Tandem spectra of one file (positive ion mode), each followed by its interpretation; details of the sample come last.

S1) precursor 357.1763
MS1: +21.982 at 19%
70.0648	100	C4H8N+
79.8952	14
86.0597	23	C4H8NO+
90.9762	41
96.0036	12
103.0192	14
114.9337	12
116.0702	19	C5H10NO2+
125.1280	12
126.9043	13
127.0860	22	C6H11N2O+
127.9863	11
134.8655	11
155.0805	14	C7H11N2O2+
163.9840	12
169.0935	12
173.0914	16	C7H13N2O3+
183.2016	14
185.0909	13	C8H13N2O3+
202.0540	14
206.8414	14
220.9333	30
229.1173	82	C10H17N2O4+
258.1740	12
-> Ion C15H25N4O6+, likely [M+H]+ of C15H24N4O6; structure open. This scan alone may not settle the call. Eluted at 10.7 min. Collision energy 35.

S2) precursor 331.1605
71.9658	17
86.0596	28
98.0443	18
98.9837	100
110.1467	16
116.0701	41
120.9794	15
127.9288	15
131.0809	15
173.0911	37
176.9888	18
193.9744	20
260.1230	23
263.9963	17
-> No annotation. The spectrum may be mixed. Eluted at 10.7 min. Collision energy 35.

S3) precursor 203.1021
68.0491	16	C4H6N+
70.0317	7
70.9259	7
86.0596	47	C4H8NO+
132.0650	100	C5H10NO3+ (C3H5NO lost)
154.1376	7
-> [M+H]+ of C8H14N2O4; probably H-Ala-Hyp-OH, CC(N)C(=O)N1CC(O)CC1C(=O)O or a near isomer. Class: Carboxylic acids and derivatives. Eluted at 10.7 min. Collision energy 35.
Ranked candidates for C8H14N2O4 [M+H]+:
- H-Ala-Hyp-OH, CC(N)C(=O)N1CC(O)CC1C(=O)O, p=0.72
- none of these, p=0.28

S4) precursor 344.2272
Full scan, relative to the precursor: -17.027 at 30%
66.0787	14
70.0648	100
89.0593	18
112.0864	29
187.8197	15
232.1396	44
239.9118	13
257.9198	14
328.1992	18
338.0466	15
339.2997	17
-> No confident match or formula. Eluted at 10.7 min. Collision energy 35.

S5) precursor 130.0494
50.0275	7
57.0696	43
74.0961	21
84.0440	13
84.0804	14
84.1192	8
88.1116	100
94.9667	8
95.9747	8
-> Ion C5H8NO3+, likely [M+H]+ of C5H7NO3; structure open. The spectrum may be mixed. Eluted at 10.8 min. Collision energy 35.

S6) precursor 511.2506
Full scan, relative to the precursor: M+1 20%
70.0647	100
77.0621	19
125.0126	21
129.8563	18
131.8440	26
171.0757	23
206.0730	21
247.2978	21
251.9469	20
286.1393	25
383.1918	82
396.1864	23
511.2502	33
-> No annotation. Eluted at 10.9 min. Collision energy 35.

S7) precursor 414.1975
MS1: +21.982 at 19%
70.0647	100	C4H8N+
86.0597	19	C4H8NO+
126.8720	16
173.7905	15
189.0862	51	C7H13N2O4+
207.2662	15
239.1452	18
271.1527	50	C14H23O5+
286.1392	62	C12H20N3O5+
-> Ion C17H28N5O7+, likely [M+H]+ of C17H27N5O7; structure open. Eluted at 10.9 min. Collision energy 35.

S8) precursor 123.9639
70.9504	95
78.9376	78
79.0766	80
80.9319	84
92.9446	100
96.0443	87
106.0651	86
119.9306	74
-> Likely inorganic or metal-containing ion. The spectrum may be mixed. Eluted at 11.1 min. Collision energy 35.

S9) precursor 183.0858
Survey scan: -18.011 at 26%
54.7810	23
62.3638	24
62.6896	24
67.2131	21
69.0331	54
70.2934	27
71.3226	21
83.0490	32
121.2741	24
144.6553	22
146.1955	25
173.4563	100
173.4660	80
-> Ion formula C6H15O6+; adduct and structure open. This scan alone may not settle the call. Some main peaks are unassigned, so the spectrum may be mixed. Eluted at 11.2 min. Collision energy 35.

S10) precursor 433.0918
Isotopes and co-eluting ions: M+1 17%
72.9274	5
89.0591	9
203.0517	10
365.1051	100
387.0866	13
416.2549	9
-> Precursor loses CH2O2 to 387.0866. Eluted at 11.2 min. Collision energy 35.

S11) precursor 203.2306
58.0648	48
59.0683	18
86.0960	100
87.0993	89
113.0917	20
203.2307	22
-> Tentatively 2,6,10-Trimethyl-2,6,10-triazaundecane, CN(C)CCCN(C)CCCN(C)C (C11H27N3, [M+H]+). Class: Organonitrogen compounds. The selected precursor is its M+1 isotope peak. Eluted at 11.8 min. Collision energy 35.

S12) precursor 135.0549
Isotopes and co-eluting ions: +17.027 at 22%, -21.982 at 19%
53.0384	31	C4H5+ (C3H2N2O lost)
79.0412	31	C5H5N+•
80.0491	100	C5H6N+ (C2HNO lost)
102.0186	23
107.0598	71	C6H7N2+ (CO lost)
108.0023	34
121.9903	21
135.0548	88	C7H7N2O+ (precursor)
-> Ion C7H7N2O+, likely [M+H]+ of C7H6N2O; structure open. Eluted at 12.0 min. Collision energy 35.

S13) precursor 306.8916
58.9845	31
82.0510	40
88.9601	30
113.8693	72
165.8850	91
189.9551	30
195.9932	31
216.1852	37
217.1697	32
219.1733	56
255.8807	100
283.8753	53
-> Likely inorganic or metal-containing ion. Eluted at 12.2 min. Collision energy 35.

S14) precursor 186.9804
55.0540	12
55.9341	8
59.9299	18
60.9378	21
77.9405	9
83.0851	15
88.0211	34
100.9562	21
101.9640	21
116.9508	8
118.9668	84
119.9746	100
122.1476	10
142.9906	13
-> Likely inorganic or metal-containing ion. The spectrum may be mixed. Eluted at 12.3 min. Collision energy 35.

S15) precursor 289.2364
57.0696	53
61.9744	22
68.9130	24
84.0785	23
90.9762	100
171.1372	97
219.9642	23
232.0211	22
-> Ion C16H33O4+, likely [M+H]+ of C16H32O4; structure open. Some main peaks are unassigned, so the spectrum may be mixed. The spectrum may be mixed. Eluted at 12.5 min. Collision energy 35.

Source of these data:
Organism: Homo sapiens
Mass spectrometer: Obitrap ID-X Tribrid
Sample: decomposition stage: Skeletonised; clinical group: deceased body donor; time: 790 days post-mortem; method: HILIC, positive ESI, metabolomics; material: tibial bone
Title: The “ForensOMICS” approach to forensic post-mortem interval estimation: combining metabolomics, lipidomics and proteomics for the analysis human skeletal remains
